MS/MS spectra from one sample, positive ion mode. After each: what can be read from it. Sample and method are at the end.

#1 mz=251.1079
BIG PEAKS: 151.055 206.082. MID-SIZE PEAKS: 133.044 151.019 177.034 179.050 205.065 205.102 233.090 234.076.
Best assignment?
Unknown. It comes off at 228 s.

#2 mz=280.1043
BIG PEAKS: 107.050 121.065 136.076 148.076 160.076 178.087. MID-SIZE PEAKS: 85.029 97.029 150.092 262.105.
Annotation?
By mass alone: 150.092 C9H12NO+, 136.076 C8H10NO+, 121.065 C8H9O+, 97.029 C5H5O2+, 85.029 C4H5O2+. It comes off at 227 s.

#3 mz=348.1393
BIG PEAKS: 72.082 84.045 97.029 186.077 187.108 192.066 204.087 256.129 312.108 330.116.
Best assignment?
By mass alone: 97.029 C5H5O2+, 84.045 C4H6NO+. It comes off at 235 s.

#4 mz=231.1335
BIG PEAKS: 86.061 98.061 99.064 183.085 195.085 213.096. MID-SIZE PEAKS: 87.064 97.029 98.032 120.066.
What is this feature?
By mass alone: 120.066 C4H10NO3+, 98.061 C5H8NO+, 97.029 C5H5O2+, 86.061 C4H8NO+. It comes off at 231 s.

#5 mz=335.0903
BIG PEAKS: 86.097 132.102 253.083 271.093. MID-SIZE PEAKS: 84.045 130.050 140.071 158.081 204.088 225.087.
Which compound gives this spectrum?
Formula candidates: C12H19N2O7S+ 0.65. If right, neutral C12H18N2O7S, [M+H]+. Assuming C12H19N2O7S+: assigned ions: 271.093 C11H15N2O6+, 253.083 C11H13N2O5+, 225.087 C10H13N2O4+, 204.088 C8H14NO5+, 158.081 C7H12NO3+, 140.071 C7H10NO2+, 132.102 C6H14NO2+, 130.050 C5H8NO3+, 86.097 C5H12N+, 84.045 C4H6NO+. It comes off at 232 s.

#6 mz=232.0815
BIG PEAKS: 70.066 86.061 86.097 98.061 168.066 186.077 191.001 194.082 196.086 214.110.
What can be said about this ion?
Best ion formula, uncertain: C9H14NO6+. Confidence 0.72. It comes off at 233 s.
Fragment ions: m/z 70.066 C4H8N+ | m/z 86.061 C4H8NO+ | m/z 86.097 C5H12N+ | m/z 98.061 C5H8NO+ | m/z 168.066 C8H10NO3+ loss of CH2O2 + H2O | m/z 186.077 C8H12NO4+ loss of CH2O2

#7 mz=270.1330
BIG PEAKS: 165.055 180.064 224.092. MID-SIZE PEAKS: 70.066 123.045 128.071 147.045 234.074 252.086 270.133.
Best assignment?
Mass differences fit C2H6O to 224.092. By mass alone: 128.071 C6H10NO2+, 123.045 C7H7O2+, 70.066 C4H8N+. It comes off at 232 s.

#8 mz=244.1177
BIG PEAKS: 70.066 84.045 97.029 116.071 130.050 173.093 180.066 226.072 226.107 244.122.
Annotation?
By mass alone: 173.093 C7H13N2O3+, 130.050 C5H8NO3+, 116.071 C5H10NO2+, 97.029 C5H5O2+, 84.045 C4H6NO+, 70.066 C4H8N+. It comes off at 233 s.

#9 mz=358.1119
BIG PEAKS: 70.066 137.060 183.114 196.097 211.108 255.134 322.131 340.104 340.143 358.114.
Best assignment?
Mass differences fit H2O to 340.104. By mass alone: 70.066 C4H8N+. It comes off at 227 s.

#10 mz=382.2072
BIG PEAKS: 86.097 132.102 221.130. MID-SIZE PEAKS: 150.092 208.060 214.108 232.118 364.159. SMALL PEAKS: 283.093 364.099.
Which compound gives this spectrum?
By mass alone: 150.092 C9H12NO+, 132.102 C6H14NO2+, 86.097 C5H12N+. It comes off at 229 s.

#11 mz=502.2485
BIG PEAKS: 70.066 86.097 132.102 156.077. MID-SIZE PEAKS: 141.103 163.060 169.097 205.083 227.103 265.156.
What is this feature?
By mass alone: 156.077 C6H10N3O2+, 141.103 C7H13N2O+, 132.102 C6H14NO2+, 86.097 C5H12N+, 70.066 C4H8N+. It comes off at 235 s.

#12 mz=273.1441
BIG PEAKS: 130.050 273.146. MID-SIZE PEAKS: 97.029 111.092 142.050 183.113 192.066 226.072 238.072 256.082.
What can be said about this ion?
Best ion formula, uncertain: C12H21N2O5+. This ion alone may not settle the call. Confidence 0.86. It comes off at 227 s.
Fragment ions: m/z 97.029 C5H5O2+ | m/z 111.092 C6H11N2+ | m/z 130.050 C5H8NO3+ | m/z 142.050 C6H8NO3+ | m/z 183.113 C9H15N2O2+ loss of C3H6O3 | m/z 192.066 C10H10NO3+ loss of C2H11NO2 | m/z 273.146 precursor

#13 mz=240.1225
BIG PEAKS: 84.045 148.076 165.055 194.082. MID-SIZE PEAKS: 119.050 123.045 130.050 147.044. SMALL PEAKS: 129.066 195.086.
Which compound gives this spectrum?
[M+H]+ of C12H17NO4; a weak lead is 3-(4-hydroxyphenyl)-2-(2-hydroxypropylamino)propanoic acid, CC(O)CNC(Cc1ccc(O)cc1)C(=O)O or something close to it. Confidence 0.69. It comes off at 230 s.
Structure candidates for C12H17NO4 [M+H]+, most likely first: 0.26 3-(4-hydroxyphenyl)-2-(2-hydroxypropylamino)propanoic acid, CC(O)CNC(Cc1ccc(O)cc1)C(=O)O | 0.21 CC(CO)NC(Cc1ccc(O)cc1)C(=O)O | 0.06 3-(4-hydroxyphenyl)-2-(3-hydroxypropylamino)propanoic acid, O=C(O)C(Cc1ccc(O)cc1)NCCCO | 0.47 none of these
Fragment ions: m/z 84.045 C4H6NO+ | m/z 119.050 C8H7O+ | m/z 123.045 C7H7O2+ | m/z 130.050 C5H8NO3+ | m/z 147.044 C9H7O2+ loss of C3H11NO2 | m/z 148.076 C9H10NO+ loss of C3H8O3 | m/z 165.055 C9H9O3+ loss of C3H9NO | m/z 194.082 C10H12NO3+ loss of C2H6O

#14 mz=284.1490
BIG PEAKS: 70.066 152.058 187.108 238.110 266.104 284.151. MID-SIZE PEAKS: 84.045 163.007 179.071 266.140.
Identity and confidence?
Best ion formula, uncertain: C14H22NO5+. It comes off at 231 s.

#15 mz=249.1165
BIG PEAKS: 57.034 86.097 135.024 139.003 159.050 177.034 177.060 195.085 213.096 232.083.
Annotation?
Mass differences fit 2 H2O to 213.096, 3 H2O to 195.085. By mass alone: 57.034 C3H5O+. It comes off at 232 s.

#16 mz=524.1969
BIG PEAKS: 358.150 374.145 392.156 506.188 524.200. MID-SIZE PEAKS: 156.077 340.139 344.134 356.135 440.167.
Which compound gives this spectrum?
Mass differences fit H2O to 506.188, C5H8O4 to 392.156, C6H12O6 to 344.134. It comes off at 233 s.

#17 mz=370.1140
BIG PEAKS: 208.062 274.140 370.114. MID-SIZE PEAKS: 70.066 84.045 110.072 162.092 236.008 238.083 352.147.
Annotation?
Mass differences fit C6H10O5 to 208.062. By mass alone: 110.072 C5H8N3+, 84.045 C4H6NO+, 70.066 C4H8N+. It comes off at 227 s.

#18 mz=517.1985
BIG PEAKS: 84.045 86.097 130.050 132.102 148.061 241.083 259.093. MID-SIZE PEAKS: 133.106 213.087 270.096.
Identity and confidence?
By mass alone: 148.061 C5H10NO4+, 132.102 C6H14NO2+, 130.050 C5H8NO3+, 86.097 C5H12N+, 84.045 C4H6NO+. It comes off at 229 s.

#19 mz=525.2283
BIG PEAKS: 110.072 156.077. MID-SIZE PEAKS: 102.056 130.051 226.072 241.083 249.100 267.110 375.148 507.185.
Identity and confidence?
By mass alone: 156.077 C6H10N3O2+, 130.051 C5H8NO3+, 110.072 C5H8N3+, 102.056 C4H8NO2+. It comes off at 236 s.

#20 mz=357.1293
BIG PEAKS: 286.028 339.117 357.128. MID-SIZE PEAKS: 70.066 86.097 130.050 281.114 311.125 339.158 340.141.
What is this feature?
Mass differences fit CH2O2 to 311.125. By mass alone: 130.050 C5H8NO3+, 86.097 C5H12N+, 70.066 C4H8N+. It comes off at 234 s.

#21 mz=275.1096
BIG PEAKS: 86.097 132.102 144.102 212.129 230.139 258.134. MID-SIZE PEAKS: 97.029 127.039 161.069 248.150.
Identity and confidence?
By mass alone: 97.029 C5H5O2+. It comes off at 234 s.

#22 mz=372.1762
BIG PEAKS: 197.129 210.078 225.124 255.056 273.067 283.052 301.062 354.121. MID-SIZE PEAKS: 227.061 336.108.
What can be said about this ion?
Best ion formula, uncertain: C16H26N3O7+. It comes off at 235 s.

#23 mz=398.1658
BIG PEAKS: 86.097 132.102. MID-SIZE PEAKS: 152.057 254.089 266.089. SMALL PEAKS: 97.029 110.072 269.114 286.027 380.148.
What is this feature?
By mass alone: 132.102 C6H14NO2+, 86.097 C5H12N+. It comes off at 235 s.

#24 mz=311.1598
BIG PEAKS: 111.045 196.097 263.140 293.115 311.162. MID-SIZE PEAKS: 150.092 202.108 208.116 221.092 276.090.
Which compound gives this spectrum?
Best ion formula, uncertain: C15H23N2O5+. This spectrum alone may not be enough to confirm it. Confidence 0.69. It comes off at 227 s.
Fragment ions: m/z 111.045 C6H7O2+ | m/z 150.092 C9H12NO+ | m/z 196.097 C10H14NO3+ | m/z 202.108 C9H16NO4+ | m/z 263.140 C14H19N2O3+ loss of CH4O2 | m/z 311.162 precursor

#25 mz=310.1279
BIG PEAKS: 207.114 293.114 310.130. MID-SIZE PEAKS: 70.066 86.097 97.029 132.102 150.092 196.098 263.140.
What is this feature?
By mass alone: 150.092 C9H12NO+, 132.102 C6H14NO2+, 97.029 C5H5O2+, 86.097 C5H12N+, 70.066 C4H8N+. It comes off at 228 s.

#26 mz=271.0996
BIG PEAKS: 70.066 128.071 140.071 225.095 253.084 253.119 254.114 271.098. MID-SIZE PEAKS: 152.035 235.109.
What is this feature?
Mass differences fit CH2O2 to 225.095. By mass alone: 70.066 C4H8N+. It comes off at 230 s.

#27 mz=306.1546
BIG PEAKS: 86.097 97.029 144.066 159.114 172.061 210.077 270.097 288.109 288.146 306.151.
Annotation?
Best ion formula, uncertain: C13H24NO7+. Confidence 0.81. It comes off at 231 s.
Fragment ions: m/z 86.097 C5H12N+ | m/z 97.029 C5H5O2+ | m/z 144.066 C6H10NO3+ | m/z 172.061 C7H10NO4+ | m/z 210.077 C10H12NO4+ loss of C3H12O3 | m/z 288.146 C13H22NO6+ loss of H2O

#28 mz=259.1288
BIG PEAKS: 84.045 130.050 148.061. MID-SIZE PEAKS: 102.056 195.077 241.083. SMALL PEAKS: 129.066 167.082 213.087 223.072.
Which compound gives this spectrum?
Likely formula C11H18N2O5 ([M+H]+, ion C11H19N2O5+). Confidence 0.88. It comes off at 232 s.
Fragment ions: m/z 84.045 C4H6NO+ | m/z 102.056 C4H8NO2+ | m/z 130.050 C5H8NO3+ | m/z 148.061 C5H10NO4+ | m/z 167.082 C8H11N2O2+ loss of C3H8O3 | m/z 195.077 C9H11N2O3+ loss of C2H8O2

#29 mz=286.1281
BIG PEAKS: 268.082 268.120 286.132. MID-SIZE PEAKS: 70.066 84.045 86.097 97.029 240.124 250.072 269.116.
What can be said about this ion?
Mass differences fit H2O to 268.120, CH2O2 to 240.124. By mass alone: 97.029 C5H5O2+, 86.097 C5H12N+, 84.045 C4H6NO+, 70.066 C4H8N+. It comes off at 231 s.

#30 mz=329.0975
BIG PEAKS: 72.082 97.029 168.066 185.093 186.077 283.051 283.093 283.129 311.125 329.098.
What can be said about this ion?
Mass differences fit CH2O2 to 283.093. By mass alone: 168.066 C8H10NO3+, 97.029 C5H5O2+, 72.082 C4H10N+. It comes off at 228 s.

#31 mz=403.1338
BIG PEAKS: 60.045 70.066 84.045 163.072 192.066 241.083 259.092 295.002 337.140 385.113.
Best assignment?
Mass differences fit C6H10O5 to 241.083. By mass alone: 84.045 C4H6NO+. It comes off at 228 s.

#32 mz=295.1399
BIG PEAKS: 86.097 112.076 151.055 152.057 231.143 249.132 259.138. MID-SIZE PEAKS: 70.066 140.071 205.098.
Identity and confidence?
By mass alone: 140.071 C7H10NO2+, 112.076 C6H10NO+, 86.097 C5H12N+, 70.066 C4H8N+. It comes off at 229 s.

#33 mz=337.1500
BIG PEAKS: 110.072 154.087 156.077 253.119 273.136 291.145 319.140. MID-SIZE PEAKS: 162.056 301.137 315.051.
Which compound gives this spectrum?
Mass differences fit H2O to 319.140, CH2O2 to 291.145, CH2O2 + H2O to 273.136. By mass alone: 156.077 C6H10N3O2+, 154.087 C8H12NO2+, 110.072 C5H8N3+. It comes off at 227 s.

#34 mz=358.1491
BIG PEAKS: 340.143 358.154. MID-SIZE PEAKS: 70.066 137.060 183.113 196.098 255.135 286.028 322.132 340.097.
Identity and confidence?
Mass differences fit C6H10O5 to 196.098. By mass alone: 70.066 C4H8N+. It comes off at 231 s.

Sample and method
Source given for the study: cereal vinegar sediment (food)
MS platform: Q Exactive HF-X
Sample: method: positive mode, HSS T3, Q Exactive HF-X; material: cereal vinegar sediment; extract: 80% methanol
Dataset: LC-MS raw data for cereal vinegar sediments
